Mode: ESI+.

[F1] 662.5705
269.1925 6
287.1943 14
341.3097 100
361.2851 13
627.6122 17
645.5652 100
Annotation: Best ion formula, uncertain: C41H76NO5+. A better scan would help confirm this. RT 61.7 min.

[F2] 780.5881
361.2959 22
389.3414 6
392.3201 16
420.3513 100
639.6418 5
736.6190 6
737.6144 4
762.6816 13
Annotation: The ion is C45H83NO7P+. Likely class: Glycerophospholipids. A better scan would help confirm this. RT 61.7 min.

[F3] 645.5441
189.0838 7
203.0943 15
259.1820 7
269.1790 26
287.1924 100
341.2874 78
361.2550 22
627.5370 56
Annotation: Best ion formula, uncertain: C41H73O5+. A better scan would help confirm this. Much of the strong signal is not assigned to this ion. RT 61.8 min.

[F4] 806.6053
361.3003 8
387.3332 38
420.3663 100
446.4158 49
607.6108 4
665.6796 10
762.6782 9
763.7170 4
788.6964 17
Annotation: Best ion formula, uncertain: C47H85NO7P+. RT 61.8 min.

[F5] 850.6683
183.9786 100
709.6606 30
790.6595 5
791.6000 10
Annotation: Best ion formula, uncertain: C50H93NO7P+. A better scan would help confirm this. RT 61.8 min.

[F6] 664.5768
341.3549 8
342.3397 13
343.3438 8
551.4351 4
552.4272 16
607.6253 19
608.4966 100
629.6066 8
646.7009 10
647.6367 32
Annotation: Best ion formula, uncertain: C41H76NO5+. The selected precursor is its M+2 isotope peak. RT 61.9 min.

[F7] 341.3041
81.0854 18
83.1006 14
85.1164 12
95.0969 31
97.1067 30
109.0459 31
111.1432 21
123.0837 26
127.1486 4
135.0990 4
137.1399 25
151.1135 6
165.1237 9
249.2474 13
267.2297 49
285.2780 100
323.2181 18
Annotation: Best ion formula, uncertain: C21H41O3+. Much of the strong signal is not assigned to this ion. RT 61.9 min.

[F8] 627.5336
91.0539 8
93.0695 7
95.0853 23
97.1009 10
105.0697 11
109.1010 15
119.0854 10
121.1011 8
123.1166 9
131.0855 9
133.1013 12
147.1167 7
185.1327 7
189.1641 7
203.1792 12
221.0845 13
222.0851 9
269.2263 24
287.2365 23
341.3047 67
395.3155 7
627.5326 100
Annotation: Assigned ions: 341.3047 C21H41O3+, 287.2365 C20H31O+, 269.2263 C20H29+, 203.1792 C15H23+, 109.1010 C8H13+, 95.0853 C7H11+. Best ion formula, uncertain: C41H71O4+. Likely class: Glycerolipids. RT 61.9 min.

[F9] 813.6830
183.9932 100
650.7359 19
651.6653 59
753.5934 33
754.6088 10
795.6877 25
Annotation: Best ion formula, uncertain: C47H94N2O6P+. A better scan would help confirm this. RT 61.9 min.

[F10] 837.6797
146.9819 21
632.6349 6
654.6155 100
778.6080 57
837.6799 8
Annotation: Precursor loses C3H9N to 778.6080. Fragments: 778.6080 C44H86NNaO6P+, 632.6349 C42H82NO2+, 146.9819 C2H5NaO4P+. Probably SM 42:1;O2, C47H95N2O6P, as [M+Na]+. RT 61.9 min.

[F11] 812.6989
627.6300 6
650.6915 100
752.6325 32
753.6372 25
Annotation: Best ion formula, uncertain: C48H94NO8+. A better scan would help confirm this. RT 62.0 min.

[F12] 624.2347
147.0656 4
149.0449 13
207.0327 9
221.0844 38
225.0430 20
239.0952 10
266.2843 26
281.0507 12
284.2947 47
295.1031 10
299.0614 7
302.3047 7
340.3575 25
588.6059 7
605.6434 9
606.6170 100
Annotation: Likely siloxane background ion. A better scan would help confirm this. RT 62.0 min.

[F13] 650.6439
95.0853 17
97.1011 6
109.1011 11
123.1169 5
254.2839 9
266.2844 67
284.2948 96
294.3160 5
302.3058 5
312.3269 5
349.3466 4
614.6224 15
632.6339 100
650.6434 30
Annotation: Precursor loses H2O to 632.6339, 2 H2O to 614.6224. Fragment formulas: 632.6339 C42H82NO2+, 284.2948 C18H38NO+, 266.2844 C18H36N+. A weak lead: Cer 42:1;O2, C42H83NO3, [M+H]+. RT 62.1 min.

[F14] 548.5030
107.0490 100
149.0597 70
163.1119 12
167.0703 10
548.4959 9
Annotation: Fragments: 163.1119 C11H15O+, 149.0597 C9H9O2+, 107.0490 C7H7O+. Likely Irganox 1076, CCCCCCCCCCCCCCCCCCOC(=O)CCc1cc(C(C)(C)C)c(O)c(C(C)(C)C)c1 or a close isomer (C35H62O3, [M+NH4]+). Likely class: Fatty Acyls. RT 62.2 min.
Structure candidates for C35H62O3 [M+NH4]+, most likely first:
- 0.81 Irganox 1076, CCCCCCCCCCCCCCCCCCOC(=O)CCc1cc(C(C)(C)C)c(O)c(C(C)(C)C)c1
- 0.19 other

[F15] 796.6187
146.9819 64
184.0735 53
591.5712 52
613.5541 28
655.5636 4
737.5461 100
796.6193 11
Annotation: Precursor loses C3H9N to 737.5461. Fragment formulas: 737.5461 C41H79NaO7P+, 146.9819 C2H5NaO4P+. Best ion formula, uncertain: C44H88NNaO7P+. Likely class: Glycerophospholipids. RT 62.2 min.

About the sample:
Organism or sample type: Homo sapiens
MS platform: LTQ Orbitrap Velos
Preparation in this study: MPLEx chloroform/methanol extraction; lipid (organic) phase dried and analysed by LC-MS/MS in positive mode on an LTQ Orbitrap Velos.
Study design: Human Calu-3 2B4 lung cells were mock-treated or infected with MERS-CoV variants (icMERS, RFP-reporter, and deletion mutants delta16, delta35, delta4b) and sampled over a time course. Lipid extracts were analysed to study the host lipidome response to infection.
Run details: time: 18 hours; material: Calu-3 2B4 cells; treatment: MERS-CoV delta16 mutant infection; method: lipidomics, positive mode
Data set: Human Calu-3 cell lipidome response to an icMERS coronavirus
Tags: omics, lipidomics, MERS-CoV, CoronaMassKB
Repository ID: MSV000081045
